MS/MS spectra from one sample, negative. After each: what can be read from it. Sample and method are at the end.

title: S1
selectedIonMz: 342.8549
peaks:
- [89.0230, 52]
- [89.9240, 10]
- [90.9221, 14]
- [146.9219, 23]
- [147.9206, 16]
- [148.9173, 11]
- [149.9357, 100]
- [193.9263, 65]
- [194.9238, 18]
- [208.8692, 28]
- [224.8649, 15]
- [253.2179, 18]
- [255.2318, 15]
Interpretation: Reads as inorganic or metal-containing ion. Estimated probability 0.80. Retention time: 6.1 min. Energy setting: 21.5.

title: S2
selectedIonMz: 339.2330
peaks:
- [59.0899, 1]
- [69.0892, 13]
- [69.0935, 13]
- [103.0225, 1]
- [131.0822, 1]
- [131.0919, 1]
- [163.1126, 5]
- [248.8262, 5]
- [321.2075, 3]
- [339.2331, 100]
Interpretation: Composition C23H31O2-; not identified further. A better scan would help confirm this. Retention time: 6.1 min. Energy setting: 21.5.

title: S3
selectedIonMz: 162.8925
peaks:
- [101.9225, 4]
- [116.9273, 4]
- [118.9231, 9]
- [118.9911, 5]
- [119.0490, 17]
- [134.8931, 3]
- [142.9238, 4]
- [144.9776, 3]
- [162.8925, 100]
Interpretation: Reads as inorganic or metal-containing ion. Estimated probability 0.80. The spectrum may be mixed. Retention time: 6.1 min. Energy setting: 21.5.

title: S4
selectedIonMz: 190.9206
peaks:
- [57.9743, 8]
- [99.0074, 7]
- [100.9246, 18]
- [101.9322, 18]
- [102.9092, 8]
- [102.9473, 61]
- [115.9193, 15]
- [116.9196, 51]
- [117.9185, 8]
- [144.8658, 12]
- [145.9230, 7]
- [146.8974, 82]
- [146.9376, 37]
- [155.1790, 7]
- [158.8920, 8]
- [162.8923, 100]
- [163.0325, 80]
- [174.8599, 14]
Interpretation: Reads as inorganic or metal-containing ion. Estimated probability 0.80. The spectrum may be mixed. Retention time: 6.1 min. Energy setting: 21.5.

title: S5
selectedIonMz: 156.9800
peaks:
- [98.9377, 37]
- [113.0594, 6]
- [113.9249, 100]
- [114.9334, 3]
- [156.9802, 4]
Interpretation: Reads as inorganic or metal-containing ion. Estimated probability 0.80. Retention time: 6.2 min. Energy setting: 21.5.

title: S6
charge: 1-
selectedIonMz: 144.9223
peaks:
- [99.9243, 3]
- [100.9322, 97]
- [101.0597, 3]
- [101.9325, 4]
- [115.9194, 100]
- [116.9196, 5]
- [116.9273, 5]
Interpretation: Reads as inorganic or metal-containing ion. Estimated probability 0.80. Retention time: 6.2 min. Energy setting: 21.5.

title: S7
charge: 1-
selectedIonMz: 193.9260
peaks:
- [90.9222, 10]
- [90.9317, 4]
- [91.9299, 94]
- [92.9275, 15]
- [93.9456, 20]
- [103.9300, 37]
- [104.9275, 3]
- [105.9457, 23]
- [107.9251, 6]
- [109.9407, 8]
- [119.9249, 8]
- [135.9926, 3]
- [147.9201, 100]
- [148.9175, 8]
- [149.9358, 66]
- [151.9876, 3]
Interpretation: Reads as inorganic or metal-containing ion. Estimated probability 0.80. Retention time: 6.2 min. Energy setting: 21.5.

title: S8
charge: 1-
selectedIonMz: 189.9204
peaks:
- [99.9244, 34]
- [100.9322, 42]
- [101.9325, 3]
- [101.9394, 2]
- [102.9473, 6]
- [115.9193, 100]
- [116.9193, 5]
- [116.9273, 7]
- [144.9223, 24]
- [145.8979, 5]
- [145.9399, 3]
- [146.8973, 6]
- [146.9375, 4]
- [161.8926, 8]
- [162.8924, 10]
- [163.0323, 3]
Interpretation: Reads as inorganic or metal-containing ion. Estimated probability 0.80. Retention time: 6.2 min. Energy setting: 21.5.

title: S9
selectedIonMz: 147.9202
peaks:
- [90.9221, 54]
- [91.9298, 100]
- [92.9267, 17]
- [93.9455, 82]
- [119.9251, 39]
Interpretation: Reads as inorganic or metal-containing ion. Estimated probability 0.80. Retention time: 6.2 min. Energy setting: 21.5.

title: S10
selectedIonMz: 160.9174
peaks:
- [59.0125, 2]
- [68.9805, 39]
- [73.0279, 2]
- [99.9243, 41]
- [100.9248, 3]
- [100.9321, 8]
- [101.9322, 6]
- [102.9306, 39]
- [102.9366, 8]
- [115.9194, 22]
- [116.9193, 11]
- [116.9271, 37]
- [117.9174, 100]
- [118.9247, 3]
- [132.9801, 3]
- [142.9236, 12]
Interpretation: Reads as inorganic or metal-containing ion. Estimated probability 0.80. The spectrum may be mixed. Retention time: 6.2 min. Energy setting: 21.5.

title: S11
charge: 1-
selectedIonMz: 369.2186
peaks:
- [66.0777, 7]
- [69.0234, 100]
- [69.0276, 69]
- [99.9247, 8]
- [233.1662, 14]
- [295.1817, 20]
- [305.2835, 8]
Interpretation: Best ion formula, uncertain: C22H29N2O3-. A better scan would help confirm this. Retention time: 6.2 min. Energy setting: 21.5.

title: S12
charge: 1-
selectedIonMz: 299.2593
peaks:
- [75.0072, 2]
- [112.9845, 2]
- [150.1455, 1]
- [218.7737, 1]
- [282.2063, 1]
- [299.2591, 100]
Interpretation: Ion C18H35O3-, likely [M-H]- of C18H36O3; structure open. Retention time: 6.2 min. Energy setting: 21.5.

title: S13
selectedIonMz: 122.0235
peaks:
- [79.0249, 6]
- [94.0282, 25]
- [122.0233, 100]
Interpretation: Reads as inorganic or metal-containing ion. A better scan would help confirm this. Estimated probability 0.78. Retention time: 6.2 min. Energy setting: 21.5.

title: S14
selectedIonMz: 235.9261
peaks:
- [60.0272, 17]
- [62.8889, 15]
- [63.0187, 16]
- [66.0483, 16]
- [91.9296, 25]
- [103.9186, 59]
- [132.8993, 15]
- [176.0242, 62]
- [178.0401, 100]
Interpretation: Reads as inorganic or metal-containing ion. A better scan would help confirm this. Estimated probability 0.78. Retention time: 6.2 min. Energy setting: 21.5.

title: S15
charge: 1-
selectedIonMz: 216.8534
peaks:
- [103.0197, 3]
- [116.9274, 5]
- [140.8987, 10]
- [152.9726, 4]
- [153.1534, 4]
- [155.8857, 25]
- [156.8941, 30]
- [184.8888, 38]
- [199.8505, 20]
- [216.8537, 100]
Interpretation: Reads as inorganic or metal-containing ion. Estimated probability 0.80. Retention time: 6.2 min. Energy setting: 21.5.

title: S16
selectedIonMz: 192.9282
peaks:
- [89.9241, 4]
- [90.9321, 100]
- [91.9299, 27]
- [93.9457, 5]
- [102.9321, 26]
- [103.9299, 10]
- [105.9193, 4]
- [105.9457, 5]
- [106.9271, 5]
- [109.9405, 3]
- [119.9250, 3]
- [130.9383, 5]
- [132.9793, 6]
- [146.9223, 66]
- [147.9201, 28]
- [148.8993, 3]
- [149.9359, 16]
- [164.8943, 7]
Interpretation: Reads as inorganic or metal-containing ion. Estimated probability 0.80. Retention time: 6.2 min. Energy setting: 21.5.

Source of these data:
Organism: Solanum lycopersicum
Instrument: Thermo Q Exactive Plus Orbitrap
Study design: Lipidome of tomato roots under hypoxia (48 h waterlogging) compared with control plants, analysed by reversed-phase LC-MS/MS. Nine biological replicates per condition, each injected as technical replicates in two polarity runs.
Sample metadata: method: C30 reversed phase, negative mode; extract: isopropanol/chloroform/methanol lipid extraction; treatment: control (no waterlogging); material: roots; strain: Moneymaker
Dataset: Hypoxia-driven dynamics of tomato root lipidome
